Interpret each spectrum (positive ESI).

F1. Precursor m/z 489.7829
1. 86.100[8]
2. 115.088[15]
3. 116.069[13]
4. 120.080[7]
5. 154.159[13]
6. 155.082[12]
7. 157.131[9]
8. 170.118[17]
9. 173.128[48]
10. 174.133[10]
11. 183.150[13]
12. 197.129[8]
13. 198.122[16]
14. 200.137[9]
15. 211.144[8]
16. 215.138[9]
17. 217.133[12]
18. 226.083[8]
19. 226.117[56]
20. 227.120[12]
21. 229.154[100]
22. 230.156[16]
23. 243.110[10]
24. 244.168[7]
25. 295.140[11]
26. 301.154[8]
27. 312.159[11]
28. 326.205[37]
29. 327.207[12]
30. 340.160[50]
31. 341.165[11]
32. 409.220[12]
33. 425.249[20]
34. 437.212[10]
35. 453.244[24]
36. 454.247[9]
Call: Low-mass fragments fit 154.159 C10H20N+, 115.088 C5H11N2O+. tR 4.9 min.

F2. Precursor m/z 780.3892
1. 147.081[2] = C10H11O+
2. 175.117[1]
3. 197.126[1]
4. 199.104[1]
5. 212.101[1]
6. 215.141[1]
7. 217.131[3]
8. 229.156[4]
9. 243.135[2]
10. 244.128[6]
11. 245.129[2]
12. 268.163[2]
13. 270.145[2]
14. 321.125[2]
15. 326.205[2]
16. 329.181[3]
17. 340.233[2]
18. 341.181[14]
19. 342.182[3]
20. 344.182[2]
21. 356.216[2]
22. 360.186[2]
23. 377.154[1]
24. 409.218[2]
25. 437.214[2]
26. 447.218[1]
27. 490.275[1]
28. 552.283[3]
29. 554.316[3]
30. 610.279[2]
31. 679.279[1] = C31H40N6NaO10+ (loss of C6H15N)
32. 681.320[20]
33. 682.326[7]
34. 683.332[1]
35. 759.329[2]
36. 780.388[100] = C37H55N7NaO10+ (precursor)
Call: Likely formula C37H55N7O10 ([M+Na]+, ion C37H55N7NaO10+). A better scan would help confirm this. Confidence 0.80. tR 4.8 min.

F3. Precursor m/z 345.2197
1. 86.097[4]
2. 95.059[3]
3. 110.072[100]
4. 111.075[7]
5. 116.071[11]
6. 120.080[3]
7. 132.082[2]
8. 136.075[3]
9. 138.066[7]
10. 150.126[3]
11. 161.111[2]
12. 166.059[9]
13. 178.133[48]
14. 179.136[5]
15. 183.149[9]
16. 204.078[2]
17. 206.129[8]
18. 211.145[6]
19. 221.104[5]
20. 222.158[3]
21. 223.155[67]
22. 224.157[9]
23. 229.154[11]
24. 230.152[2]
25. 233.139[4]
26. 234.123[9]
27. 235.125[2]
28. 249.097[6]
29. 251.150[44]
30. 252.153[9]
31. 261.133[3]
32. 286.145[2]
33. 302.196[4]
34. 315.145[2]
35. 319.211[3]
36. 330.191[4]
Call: Probably not a sample metabolite as such: magnesium adduct ion, MgC13H34N2O5Na+. Confidence 0.51. tR 4.8 min.

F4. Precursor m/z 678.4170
1. 98.097[2]
2. 112.113[6] = C7H14N+
3. 147.077[11] = C5H11N2O3+
4. 169.134[12] = C9H17N2O+
5. 170.135[2]
6. 183.149[2]
7. 183.184[3]
8. 197.129[8] = C10H17N2O2+
9. 198.126[2]
10. 211.144[2]
11. 211.180[28] = C12H23N2O+
12. 212.181[4]
13. 227.103[4]
14. 229.153[1]
15. 239.174[54]
16. 240.177[6]
17. 244.128[100]
18. 245.131[11]
19. 336.227[20]
20. 337.231[4]
21. 341.182[1]
22. 342.240[1]
23. 343.195[1]
24. 407.300[3]
25. 408.304[1]
26. 435.294[11]
27. 436.297[3]
28. 437.298[1]
29. 440.248[13]
30. 441.249[3]
31. 675.348[3]
32. 676.348[1]
33. 678.413[2]
Call: Best ion formula, uncertain: C33H56N7O8+. Confidence 0.56. tR 4.9 min.

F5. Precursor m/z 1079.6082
1. 200.139[7]
2. 201.148[4]
3. 215.140[7] = C10H19N2O3+
4. 228.134[14]
5. 229.153[4]
6. 280.201[7]
7. 308.196[18]
8. 309.200[5]
9. 325.189[10]
10. 331.161[5]
11. 391.228[7]
12. 409.244[10]
13. 519.295[4]
14. 535.325[5]
15. 537.300[14]
16. 545.292[5]
17. 594.356[5]
18. 610.354[4]
19. 620.337[8]
20. 636.368[8]
21. 637.372[4]
22. 638.351[25]
23. 639.353[10]
24. 764.425[13]
25. 765.429[6]
26. 848.459[6]
27. 849.464[4]
28. 852.481[100]
29. 853.484[45]
30. 854.484[17]
31. 855.498[4]
32. 865.475[28]
33. 866.477[10]
34. 867.484[5]
35. 1061.599[5] = C49H81N12O14+ (loss of H2O)
36. 1079.607[87] = C49H83N12O15+ (precursor)
Call: [M+H]+ of C49H82N12O15; a weak lead is CCC(C)C(NC(=O)C(N)CC(N)=O)C(=O)N1CCCC1C(=O)N1CCCC1C(=O)NC(CC(C)C)C(=O)NC(C(=O)NC(CCC(N)=O)C(=O)NC(C(=O)N1CCCC1C(=O)NC(C(=O)O)C(C)C)C(C)O)C(C)O or something close to it. Likely class: Polypeptides. Confidence 0.51. tR 4.6 min.
Chance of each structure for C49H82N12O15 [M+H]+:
  CCC(C)C(NC(=O)C(N)CC(N)=O)C(=O)N1CCCC1C(=O)N1CCCC1C(=O)NC(CC(C)C)C(=O)NC(C(=O)NC(CCC(N)=O)C(=O)NC(C(=O)N1CCCC1C(=O)NC(C(=O)O)C(C)C)C(C)O)C(C)O, p=0.34
  CC(C)CC(NC(=O)C1CCCN1C(=O)C1CCCN1C(=O)C(CC(C)C)NC(=O)C(N)CC(N)=O)C(=O)NC(C(=O)NC(CCC(N)=O)C(=O)NC(C(=O)N1CCCC1C(=O)NC(C(=O)O)C(C)C)C(C)O)C(C)O (in silico), p=0.03
  none of these, p=0.63

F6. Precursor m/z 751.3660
1. 120.081[10] = C8H10N+
2. 136.075[22] = C8H10NO+
3. 166.086[42] = C9H12NO2+
4. 169.134[34] = C9H17N2O+
5. 181.097[10] = C9H13N2O2+
6. 197.127[29]
7. 209.091[26]
8. 226.119[11] = C10H16N3O3+
9. 229.120[7]
10. 229.152[7]
11. 233.127[40]
12. 234.132[9]
13. 261.123[59]
14. 262.126[13]
15. 263.138[100]
16. 264.140[14]
17. 293.111[8]
18. 298.175[7]
19. 312.190[10]
20. 326.168[68]
21. 327.174[11]
22. 342.181[13]
23. 343.194[30]
24. 360.190[32]
25. 374.170[12]
26. 392.178[15]
27. 409.281[7]
28. 423.226[7]
29. 461.236[22]
30. 462.238[8]
31. 489.233[97]
32. 490.235[29]
33. 491.236[8]
34. 588.301[16]
35. 589.313[8]
36. 751.364[91] = C38H51N6O10+ (precursor)
Call: [M+H]+ of C38H50N6O10; probably CC(C)C(NC(=O)C1CCCN1C(=O)C(N)Cc1ccc(O)cc1)C(=O)NC(CCC(=O)O)C(=O)N1CCCC1C(=O)NC(Cc1ccccc1)C(=O)O or a near isomer. Likely class: Carboxylic acids and derivatives. Confidence 0.77. tR 4.7 min.
Chance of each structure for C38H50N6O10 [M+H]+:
  CC(C)C(NC(=O)C1CCCN1C(=O)C(N)Cc1ccc(O)cc1)C(=O)NC(CCC(=O)O)C(=O)N1CCCC1C(=O)NC(Cc1ccccc1)C(=O)O, p=0.77
  none of these, p=0.23

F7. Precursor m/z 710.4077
1. 86.098[2]
2. 112.112[3]
3. 128.070[4]
4. 133.060[3]
5. 183.121[2]
6. 197.127[2]
7. 211.145[2]
8. 212.104[1]
9. 212.142[1]
10. 213.086[8] = C9H13N2O4+
11. 213.157[2]
12. 214.091[1]
13. 229.153[4] = C11H21N2O3+
14. 230.113[59]
15. 231.115[7]
16. 232.113[1]
17. 233.128[1]
18. 241.154[26]
19. 242.159[3]
20. 269.149[100]
21. 270.151[12]
22. 271.154[2]
23. 326.209[2]
24. 329.180[5]
25. 330.193[1]
26. 354.238[4]
27. 382.232[54]
28. 383.236[15]
29. 384.236[2]
30. 453.307[4]
31. 454.309[2]
32. 481.300[14]
33. 482.304[4]
34. 578.348[1]
35. 700.292[1]
36. 707.341[1]
Call: Likely formula C33H55N7O10 ([M+H]+, ion C33H56N7O10+). Confidence 0.88. tR 4.7 min.

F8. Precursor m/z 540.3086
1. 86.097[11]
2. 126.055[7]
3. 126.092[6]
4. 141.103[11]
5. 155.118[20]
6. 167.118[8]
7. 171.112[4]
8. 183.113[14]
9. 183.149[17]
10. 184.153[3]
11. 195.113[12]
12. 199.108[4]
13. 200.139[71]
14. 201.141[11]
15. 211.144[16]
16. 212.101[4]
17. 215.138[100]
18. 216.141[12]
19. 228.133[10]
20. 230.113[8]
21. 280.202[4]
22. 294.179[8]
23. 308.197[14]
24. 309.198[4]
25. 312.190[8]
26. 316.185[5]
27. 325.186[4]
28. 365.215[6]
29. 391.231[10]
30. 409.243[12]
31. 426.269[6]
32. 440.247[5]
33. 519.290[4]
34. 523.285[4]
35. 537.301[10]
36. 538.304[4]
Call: Low-mass fragments fit 86.097 C5H12N+. Formula candidates: C27H46N3O6S+ (score 0.16, explains 96%); C30H42N3O6+ (score 0.11, explains 96%). tR 4.6 min.

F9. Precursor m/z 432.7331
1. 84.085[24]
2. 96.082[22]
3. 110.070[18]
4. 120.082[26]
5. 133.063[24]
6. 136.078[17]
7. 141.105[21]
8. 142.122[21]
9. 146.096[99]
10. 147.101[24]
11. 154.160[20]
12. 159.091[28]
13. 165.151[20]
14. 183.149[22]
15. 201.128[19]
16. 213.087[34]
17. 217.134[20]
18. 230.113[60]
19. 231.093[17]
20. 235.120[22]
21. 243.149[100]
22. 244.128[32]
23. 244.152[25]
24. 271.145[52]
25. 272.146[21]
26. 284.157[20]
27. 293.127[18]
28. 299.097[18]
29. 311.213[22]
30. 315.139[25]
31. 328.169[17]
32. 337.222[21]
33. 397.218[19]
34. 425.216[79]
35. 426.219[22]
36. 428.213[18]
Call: Low-mass fragments fit 154.160 C10H20N+, 96.082 C6H10N+. tR 4.7 min.

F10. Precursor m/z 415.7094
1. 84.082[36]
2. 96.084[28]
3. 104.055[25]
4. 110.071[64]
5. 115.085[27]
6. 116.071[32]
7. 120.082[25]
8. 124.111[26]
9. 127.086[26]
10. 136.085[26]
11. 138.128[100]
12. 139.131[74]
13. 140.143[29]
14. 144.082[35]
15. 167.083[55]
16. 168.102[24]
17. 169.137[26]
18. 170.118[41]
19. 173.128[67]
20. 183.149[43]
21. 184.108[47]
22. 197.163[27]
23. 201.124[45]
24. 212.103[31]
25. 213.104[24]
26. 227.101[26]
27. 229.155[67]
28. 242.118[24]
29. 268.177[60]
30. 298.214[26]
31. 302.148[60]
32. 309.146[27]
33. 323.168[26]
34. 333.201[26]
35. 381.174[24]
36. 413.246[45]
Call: Low-mass fragments fit 144.082 C10H10N+, 140.143 C9H18N+, 116.071 C5H10NO2+, 84.082 C5H10N+. tR 4.6 min.

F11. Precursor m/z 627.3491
1. 120.081[6] = C8H10N+
2. 127.087[6] = C6H11N2O+
3. 155.082[28] = C7H11N2O2+
4. 173.091[3]
5. 183.149[8] = C10H19N2O+
6. 211.142[4]
7. 217.131[27] = C8H17N4O3+
8. 218.132[5]
9. 229.154[100] = C11H21N2O3+
10. 230.157[15]
11. 243.133[3]
12. 244.127[8]
13. 245.127[20]
14. 246.129[5]
15. 252.135[11] = C12H18N3O3+
16. 253.135[5]
17. 255.130[4] = C7H19N4O6+
18. 263.137[5] = C9H19N4O5+
19. 270.142[7] = C7H20N5O6+
20. 271.165[10]
21. 286.175[46]
22. 287.178[7]
23. 299.158[15]
24. 316.180[5]
25. 337.222[8]
26. 365.217[4]
27. 371.205[4]
28. 383.228[74]
29. 383.278[4]
30. 384.230[18]
31. 399.201[9]
32. 400.201[3]
33. 412.238[5]
34. 530.296[8] = C27H40N5O6+ (loss of C5H7NO)
35. 624.029[8]
36. 627.348[21] = C32H47N6O7+ (precursor)
Call: [M+H]+ of C32H46N6O7; a weak lead is Isoleucine, L-prolyl-phenylalanyl-prolylglycyl-prolyl-, CCC(C)C(NC(=O)C1CCCN1C(=O)CNC(=O)C1CCCN1C(=O)C(Cc1ccccc1)NC(=O)C1CCCN1)C(=O)O or something close to it. Likely class: Polypeptides. Confidence 0.70. tR 4.8 min.
Chance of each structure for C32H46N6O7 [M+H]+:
  Isoleucine, L-prolyl-phenylalanyl-prolylglycyl-prolyl-, CCC(C)C(NC(=O)C1CCCN1C(=O)CNC(=O)C1CCCN1C(=O)C(Cc1ccccc1)NC(=O)C1CCCN1)C(=O)O, p=0.70
  CC(C)CC(NC(=O)C1CCCN1C(=O)CNC(=O)C1CCCN1C(=O)C(Cc1ccccc1)NC(=O)C1CCCN1)C(=O)O (in silico), p=0.03
  none of these, p=0.27

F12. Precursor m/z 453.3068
1. 86.096[5] = C5H12N+
2. 98.098[7] = C6H12N+
3. 99.056[3]
4. 112.113[7] = C7H14N+
5. 115.052[3]
6. 116.072[4]
7. 118.087[4] = C5H12NO2+
8. 144.102[5] = C7H14NO2+
9. 154.159[69] = C10H20N+
10. 155.082[3]
11. 155.162[10]
12. 156.085[4]
13. 169.133[6] = C9H17N2O+
14. 183.149[7] = C10H19N2O+
15. 183.186[6] = C11H23N2+
16. 195.148[68] = C11H19N2O+
17. 196.150[12]
18. 199.144[3]
19. 211.143[4]
20. 211.180[100] = C12H23N2O+
21. 212.182[11]
22. 215.139[58] = C10H19N2O3+
23. 216.141[15]
24. 217.131[4]
25. 223.143[12]
26. 224.146[4]
27. 229.151[6]
28. 237.197[4]
29. 239.174[33]
30. 240.178[5]
31. 241.156[6] = C12H21N2O3+
32. 340.222[50] = C17H30N3O4+ (loss of C6H11NO)
33. 341.220[7]
34. 342.239[4]
35. 354.232[3]
36. 453.307[7] = C23H41N4O5+ (precursor)
Call: Likely formula C23H40N4O5 ([M+H]+, ion C23H41N4O5+). Confidence 0.75. tR 4.7 min.

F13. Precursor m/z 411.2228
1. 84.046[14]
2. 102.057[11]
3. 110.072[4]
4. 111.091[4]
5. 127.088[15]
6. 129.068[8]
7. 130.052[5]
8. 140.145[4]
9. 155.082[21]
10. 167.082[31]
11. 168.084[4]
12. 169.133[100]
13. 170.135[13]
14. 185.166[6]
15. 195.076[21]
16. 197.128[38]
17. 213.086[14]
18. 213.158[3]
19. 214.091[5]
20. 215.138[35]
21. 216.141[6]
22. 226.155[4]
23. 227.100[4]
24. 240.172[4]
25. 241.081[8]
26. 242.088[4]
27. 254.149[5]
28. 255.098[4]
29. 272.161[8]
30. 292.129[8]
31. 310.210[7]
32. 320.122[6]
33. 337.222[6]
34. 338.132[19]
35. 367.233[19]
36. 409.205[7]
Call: Precursor loses CO2 to 367.233. Low-mass fragments fit 102.057 C4H8NO2+, 84.046 C4H6NO+. tR 4.8 min.

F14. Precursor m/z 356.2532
1. 84.082[4] = C5H10N+
2. 86.098[7] = C5H12N+
3. 95.086[2]
4. 98.097[17] = C6H12N+
5. 99.099[2]
6. 100.113[2]
7. 110.099[2]
8. 111.104[2]
9. 112.112[7] = C7H14N+
10. 118.085[2]
11. 126.091[2]
12. 126.128[3]
13. 137.134[2]
14. 140.143[3]
15. 144.102[3]
16. 154.053[2]
17. 154.159[100] = C10H20N+
18. 155.120[2]
19. 155.162[10]
20. 168.066[2]
21. 178.122[5] = C11H16NO+ (loss of C7H18N2O3)
22. 179.123[2]
23. 183.184[2]
24. 197.133[2]
25. 197.164[33] = C11H21N2O+ (loss of C7H13NO3)
26. 198.166[2]
27. 211.140[2]
28. 211.180[23] = C12H23N2O+ (loss of C6H11NO3)
29. 212.183[4]
30. 235.142[2]
31. 239.174[6] = C13H23N2O2+ (loss of C5H11NO2)
32. 243.170[52] = C12H23N2O3+ (loss of C6H11NO)
33. 244.173[6]
34. 268.137[2]
35. 309.217[2]
36. 356.248[4]
Call: Likely formula C18H33N3O4 ([M+H]+, ion C18H34N3O4+). Confidence 0.77. tR 4.9 min.

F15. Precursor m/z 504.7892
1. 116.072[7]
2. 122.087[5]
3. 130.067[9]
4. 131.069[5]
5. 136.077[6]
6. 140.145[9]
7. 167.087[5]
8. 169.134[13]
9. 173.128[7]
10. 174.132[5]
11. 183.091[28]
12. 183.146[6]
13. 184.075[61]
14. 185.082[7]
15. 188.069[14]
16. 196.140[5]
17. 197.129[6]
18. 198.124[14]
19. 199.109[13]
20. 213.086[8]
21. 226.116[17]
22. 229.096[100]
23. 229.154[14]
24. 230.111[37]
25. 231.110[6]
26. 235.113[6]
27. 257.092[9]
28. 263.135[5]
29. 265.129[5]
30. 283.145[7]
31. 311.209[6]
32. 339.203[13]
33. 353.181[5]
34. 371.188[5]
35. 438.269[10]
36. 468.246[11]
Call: Low-mass fragments fit 140.145 C9H18N+, 116.072 C5H10NO2+. tR 4.7 min.

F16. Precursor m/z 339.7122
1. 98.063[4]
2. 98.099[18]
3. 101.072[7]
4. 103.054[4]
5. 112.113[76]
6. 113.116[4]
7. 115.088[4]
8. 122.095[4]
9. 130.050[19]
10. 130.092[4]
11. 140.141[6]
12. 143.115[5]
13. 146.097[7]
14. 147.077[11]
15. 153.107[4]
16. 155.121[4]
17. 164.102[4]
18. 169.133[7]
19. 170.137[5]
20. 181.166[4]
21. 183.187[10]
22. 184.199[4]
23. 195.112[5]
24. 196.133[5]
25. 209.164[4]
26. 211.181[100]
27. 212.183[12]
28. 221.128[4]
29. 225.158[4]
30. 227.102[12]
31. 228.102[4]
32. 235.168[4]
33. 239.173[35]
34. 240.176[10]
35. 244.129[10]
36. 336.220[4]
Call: Low-mass fragments fit 112.113 C7H14N+, 101.072 C4H9N2O+, 98.099 C6H12N+. tR 4.9 min.

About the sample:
Acquired on: maxis
Preparation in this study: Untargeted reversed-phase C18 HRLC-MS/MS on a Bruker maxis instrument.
Sample metadata: run type: medium control; medium: RPMI
Dataset: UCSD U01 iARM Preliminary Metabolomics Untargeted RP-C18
